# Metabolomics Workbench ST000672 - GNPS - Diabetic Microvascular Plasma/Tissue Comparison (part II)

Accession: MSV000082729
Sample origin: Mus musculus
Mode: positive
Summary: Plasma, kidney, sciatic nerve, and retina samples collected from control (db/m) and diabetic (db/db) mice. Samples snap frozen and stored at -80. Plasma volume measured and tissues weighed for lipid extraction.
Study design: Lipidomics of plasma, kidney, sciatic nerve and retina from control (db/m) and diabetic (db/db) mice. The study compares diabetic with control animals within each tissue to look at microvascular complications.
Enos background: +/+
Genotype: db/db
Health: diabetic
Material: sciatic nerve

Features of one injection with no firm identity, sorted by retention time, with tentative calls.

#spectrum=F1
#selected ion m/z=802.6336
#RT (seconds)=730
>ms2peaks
184.073[0.05] "C5H15NO4P+"
622.607[0.03]
640.619[0.03]
661.612[0.16] "C43H81O4+ (loss of C2H8NO4P)"
687.627[0.83]
784.655[0.02]
785.601[0.06]
802.634[1.00] "precursor"
Ion formula probably C45H89NO8P+. Class: Glycerophospholipids.

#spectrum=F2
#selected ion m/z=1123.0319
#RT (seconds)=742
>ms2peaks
599.502[0.12]
601.519[0.01]
823.751[0.04] "C55H99O4+"
825.767[0.22] "C55H101O4+"
827.783[0.03] "C55H103O4+"
1088.001[0.01] "C73H131O5+ (loss of H2O + NH3)"
1106.005[0.11] "C73H133O6+ (loss of NH3)"
1119.451[0.01]
1123.032[1.00] "precursor"
Ion formula probably C73H136NO6+.

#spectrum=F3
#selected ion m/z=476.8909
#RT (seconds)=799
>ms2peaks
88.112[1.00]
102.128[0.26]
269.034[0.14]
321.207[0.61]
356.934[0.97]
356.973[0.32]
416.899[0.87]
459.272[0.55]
Fragments with one fitting formula: 102.128 C6H16N+, 88.112 C5H14N+.
